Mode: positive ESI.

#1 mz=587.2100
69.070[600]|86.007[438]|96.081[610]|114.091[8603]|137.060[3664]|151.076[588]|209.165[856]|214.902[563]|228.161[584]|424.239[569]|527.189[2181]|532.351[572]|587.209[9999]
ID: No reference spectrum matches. No formula scored well. By mass alone: 151.076 C9H11O2+, 96.081 C6H10N+, 69.070 C5H9+. RT = 2.6 min

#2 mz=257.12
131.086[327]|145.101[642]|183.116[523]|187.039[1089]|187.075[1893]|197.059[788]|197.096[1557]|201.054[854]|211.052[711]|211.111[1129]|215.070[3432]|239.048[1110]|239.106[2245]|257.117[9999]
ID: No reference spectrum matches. No formula scored well. RT = 3.5 min

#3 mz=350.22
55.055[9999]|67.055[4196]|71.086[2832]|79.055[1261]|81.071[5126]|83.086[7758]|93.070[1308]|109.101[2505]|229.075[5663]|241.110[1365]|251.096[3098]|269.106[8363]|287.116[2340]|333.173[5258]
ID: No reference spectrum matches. No formula scored well. By mass alone: 109.101 C8H13+, 93.070 C7H9+, 83.086 C6H11+, 81.071 C6H9+, 79.055 C6H7+, 71.086 C5H11+, 67.055 C5H7+, 55.055 C4H7+. RT = 3.6 min

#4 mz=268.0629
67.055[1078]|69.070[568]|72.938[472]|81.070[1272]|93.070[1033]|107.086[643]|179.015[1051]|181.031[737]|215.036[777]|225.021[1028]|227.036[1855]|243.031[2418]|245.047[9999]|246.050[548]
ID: Reads as iron adduct ion (FeC11H18NO3+). Estimated probability 0.57. RT = 3.6 min

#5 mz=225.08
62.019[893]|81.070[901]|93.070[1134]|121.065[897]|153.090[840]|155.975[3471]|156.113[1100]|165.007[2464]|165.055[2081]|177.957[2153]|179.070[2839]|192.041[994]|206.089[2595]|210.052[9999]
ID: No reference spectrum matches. No formula scored well. By mass alone: 121.065 C8H9O+, 93.070 C7H9+, 81.070 C6H9+. RT = 2.9 min

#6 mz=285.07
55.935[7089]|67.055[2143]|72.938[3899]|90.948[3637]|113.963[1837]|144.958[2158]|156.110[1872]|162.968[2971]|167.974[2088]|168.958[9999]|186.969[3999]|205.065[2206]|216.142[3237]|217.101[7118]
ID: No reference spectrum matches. No formula scored well. By mass alone: 67.055 C5H7+. RT = 3.0 min

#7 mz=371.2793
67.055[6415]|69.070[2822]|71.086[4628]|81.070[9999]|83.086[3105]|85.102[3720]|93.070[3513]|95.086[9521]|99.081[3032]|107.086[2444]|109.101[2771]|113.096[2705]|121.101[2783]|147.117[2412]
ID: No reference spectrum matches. No formula scored well. By mass alone: 147.117 C11H15+, 109.101 C8H13+, 107.086 C8H11+, 99.081 C6H11O+, 95.086 C7H11+, 93.070 C7H9+, 85.102 C6H13+, 83.086 C6H11+, 81.070 C6H9+, 71.086 C5H11+, 69.070 C5H9+, 67.055 C5H7+. RT = 4.5 min

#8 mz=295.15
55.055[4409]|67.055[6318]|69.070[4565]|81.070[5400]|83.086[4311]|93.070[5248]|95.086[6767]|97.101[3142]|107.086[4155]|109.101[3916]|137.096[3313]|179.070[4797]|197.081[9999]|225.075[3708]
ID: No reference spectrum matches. No formula scored well. By mass alone: 109.101 C8H13+, 107.086 C8H11+, 97.101 C7H13+, 95.086 C7H11+, 93.070 C7H9+, 83.086 C6H11+, 81.070 C6H9+, 69.070 C5H9+, 67.055 C5H7+, 55.055 C4H7+. RT = 4.5 min

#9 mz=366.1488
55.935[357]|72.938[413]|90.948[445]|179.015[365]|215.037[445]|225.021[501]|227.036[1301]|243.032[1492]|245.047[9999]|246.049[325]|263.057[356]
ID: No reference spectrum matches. No formula scored well. RT = 3.9 min

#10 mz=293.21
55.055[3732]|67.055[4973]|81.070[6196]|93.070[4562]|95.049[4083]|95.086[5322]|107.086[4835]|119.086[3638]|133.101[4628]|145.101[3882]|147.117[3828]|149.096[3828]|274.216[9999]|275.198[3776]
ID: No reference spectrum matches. No formula scored well. By mass alone: 147.117 C11H15+, 145.101 C11H13+, 119.086 C9H11+, 107.086 C8H11+, 95.086 C7H11+, 95.049 C6H7O+, 93.070 C7H9+, 81.070 C6H9+, 67.055 C5H7+, 55.055 C4H7+. RT = 3.1 min

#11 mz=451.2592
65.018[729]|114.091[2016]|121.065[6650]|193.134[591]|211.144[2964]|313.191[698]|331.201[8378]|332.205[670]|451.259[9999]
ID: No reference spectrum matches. No formula scored well. RT = 2.8 min

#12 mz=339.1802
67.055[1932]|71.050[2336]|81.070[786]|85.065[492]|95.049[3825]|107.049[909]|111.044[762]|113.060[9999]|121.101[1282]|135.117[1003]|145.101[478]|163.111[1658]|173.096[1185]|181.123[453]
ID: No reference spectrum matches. No formula scored well. By mass alone: 111.044 C6H7O2+, 107.049 C7H7O+, 95.049 C6H7O+, 81.070 C6H9+, 71.050 C4H7O+, 67.055 C5H7+. RT = 3.5 min

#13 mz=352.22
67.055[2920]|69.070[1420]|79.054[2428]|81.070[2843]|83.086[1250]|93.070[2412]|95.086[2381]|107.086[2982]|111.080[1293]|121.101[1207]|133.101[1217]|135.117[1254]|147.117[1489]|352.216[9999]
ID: Best ion formula, uncertain: C20H31O5+. What was isolated is the M+1 isotope of that ion. Estimated probability 0.88. RT = 3.9 min

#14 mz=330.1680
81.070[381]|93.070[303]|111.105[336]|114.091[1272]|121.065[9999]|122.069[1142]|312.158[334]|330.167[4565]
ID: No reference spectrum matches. No formula scored well. RT = 2.7 min

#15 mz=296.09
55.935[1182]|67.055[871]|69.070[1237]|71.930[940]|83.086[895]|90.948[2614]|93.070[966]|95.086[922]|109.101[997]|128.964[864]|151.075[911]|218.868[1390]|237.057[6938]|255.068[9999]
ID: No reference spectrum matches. No formula scored well. By mass alone: 109.101 C8H13+, 95.086 C7H11+, 93.070 C7H9+, 83.086 C6H11+, 69.070 C5H9+, 67.055 C5H7+. RT = 3.1 min

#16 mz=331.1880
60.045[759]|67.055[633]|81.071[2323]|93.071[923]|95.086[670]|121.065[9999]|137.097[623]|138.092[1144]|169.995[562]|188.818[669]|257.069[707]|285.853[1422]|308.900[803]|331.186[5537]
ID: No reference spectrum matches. No formula scored well. By mass alone: 138.092 C8H12NO+, 137.097 C9H13O+, 95.086 C7H11+, 93.071 C7H9+, 81.071 C6H9+, 67.055 C5H7+, 60.045 C2H6NO+. RT = 3.7 min

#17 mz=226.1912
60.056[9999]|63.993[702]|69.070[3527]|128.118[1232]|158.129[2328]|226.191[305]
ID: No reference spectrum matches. No formula scored well. By mass alone: 158.129 C7H16N3O+, 128.118 C6H14N3+, 69.070 C5H9+. RT = 3.2 min

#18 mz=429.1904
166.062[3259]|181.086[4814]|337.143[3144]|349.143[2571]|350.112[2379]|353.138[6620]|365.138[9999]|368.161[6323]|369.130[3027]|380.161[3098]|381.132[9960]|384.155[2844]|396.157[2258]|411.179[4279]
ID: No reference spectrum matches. No formula scored well. RT = 3.2 min

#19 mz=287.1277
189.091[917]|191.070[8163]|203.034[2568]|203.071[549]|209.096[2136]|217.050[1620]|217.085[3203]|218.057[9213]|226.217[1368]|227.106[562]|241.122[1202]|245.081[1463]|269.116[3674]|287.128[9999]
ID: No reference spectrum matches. No formula scored well. RT = 4.2 min

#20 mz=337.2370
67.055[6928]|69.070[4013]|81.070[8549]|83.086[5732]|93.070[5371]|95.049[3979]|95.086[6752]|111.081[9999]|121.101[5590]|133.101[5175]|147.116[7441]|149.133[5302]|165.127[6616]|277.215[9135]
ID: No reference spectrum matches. No formula scored well. By mass alone: 149.133 C11H17+, 147.116 C11H15+, 95.086 C7H11+, 95.049 C6H7O+, 93.070 C7H9+, 83.086 C6H11+, 81.070 C6H9+, 69.070 C5H9+, 67.055 C5H7+. RT = 4.2 min

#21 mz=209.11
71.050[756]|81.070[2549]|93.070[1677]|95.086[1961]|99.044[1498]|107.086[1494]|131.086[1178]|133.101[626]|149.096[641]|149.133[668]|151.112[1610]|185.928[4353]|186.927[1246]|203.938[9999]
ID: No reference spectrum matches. No formula scored well. By mass alone: 149.133 C11H17+, 131.086 C10H11+, 107.086 C8H11+, 95.086 C7H11+, 93.070 C7H9+, 81.070 C6H9+. RT = 2.9 min

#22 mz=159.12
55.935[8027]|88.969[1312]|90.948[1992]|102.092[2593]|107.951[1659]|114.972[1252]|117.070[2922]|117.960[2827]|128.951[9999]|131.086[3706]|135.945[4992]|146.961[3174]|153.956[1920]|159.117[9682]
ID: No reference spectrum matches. No formula scored well. RT = 3.9 min

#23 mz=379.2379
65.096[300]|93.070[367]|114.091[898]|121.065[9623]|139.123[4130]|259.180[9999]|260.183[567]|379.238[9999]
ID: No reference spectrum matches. No formula scored well. By mass alone: 139.123 C8H15N2+. RT = 3.3 min

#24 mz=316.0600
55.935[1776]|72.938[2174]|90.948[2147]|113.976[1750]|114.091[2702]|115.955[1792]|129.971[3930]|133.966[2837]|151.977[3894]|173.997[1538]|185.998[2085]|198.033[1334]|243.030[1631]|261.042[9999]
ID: Reads as iron adduct ion (FeC12H20O6+). Estimated probability 0.86. RT = 2.2 min

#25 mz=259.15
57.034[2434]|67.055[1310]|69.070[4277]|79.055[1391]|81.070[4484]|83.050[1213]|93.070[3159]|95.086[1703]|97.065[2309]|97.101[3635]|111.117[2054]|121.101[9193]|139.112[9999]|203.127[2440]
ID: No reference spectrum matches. No formula scored well. By mass alone: 97.101 C7H13+, 95.086 C7H11+, 93.070 C7H9+, 81.070 C6H9+, 79.055 C6H7+, 69.070 C5H9+, 67.055 C5H7+, 57.034 C3H5O+. RT = 2.6 min

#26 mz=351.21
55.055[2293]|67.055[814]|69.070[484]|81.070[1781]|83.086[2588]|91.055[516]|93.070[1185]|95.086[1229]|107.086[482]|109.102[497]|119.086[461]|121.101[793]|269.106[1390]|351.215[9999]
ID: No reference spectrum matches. No formula scored well. By mass alone: 119.086 C9H11+, 109.102 C8H13+, 107.086 C8H11+, 95.086 C7H11+, 93.070 C7H9+, 91.055 C7H7+, 83.086 C6H11+, 81.070 C6H9+, 69.070 C5H9+, 67.055 C5H7+, 55.055 C4H7+. Possible markers: 91.055 (benzyl or tropylium). RT = 3.9 min

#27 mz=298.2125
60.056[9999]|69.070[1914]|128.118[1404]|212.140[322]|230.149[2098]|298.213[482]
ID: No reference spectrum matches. No formula scored well. By mass alone: 128.118 C6H14N3+, 69.070 C5H9+. RT = 2.8 min

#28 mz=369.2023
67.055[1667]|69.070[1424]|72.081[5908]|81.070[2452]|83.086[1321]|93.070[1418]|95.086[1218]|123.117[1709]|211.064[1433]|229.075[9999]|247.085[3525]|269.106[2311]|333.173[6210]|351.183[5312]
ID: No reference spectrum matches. No formula scored well. By mass alone: 123.117 C9H15+, 95.086 C7H11+, 93.070 C7H9+, 83.086 C6H11+, 81.070 C6H9+, 72.081 C4H10N+, 69.070 C5H9+, 67.055 C5H7+. RT = 3.6 min

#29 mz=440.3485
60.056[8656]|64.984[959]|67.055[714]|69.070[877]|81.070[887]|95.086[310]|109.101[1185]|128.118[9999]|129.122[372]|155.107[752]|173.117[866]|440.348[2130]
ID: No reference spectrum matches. No formula scored well. By mass alone: 128.118 C6H14N3+, 109.101 C8H13+, 81.070 C6H9+, 69.070 C5H9+, 67.055 C5H7+. RT = 4.1 min

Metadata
Organism: Euphorbiaceae
Acquired on: Q-Exactive Plus
Preparation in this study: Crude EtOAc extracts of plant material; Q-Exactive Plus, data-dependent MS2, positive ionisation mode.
Material: plant crude extract
Setting: New Caledonia
Method: Q-Exactive Plus, ddMS2, positive mode
Extract: ethyl acetate
Study: New Caledonian Euphorbiaceae part1
Tags: euphorbiaceae, new-caledonia
Repository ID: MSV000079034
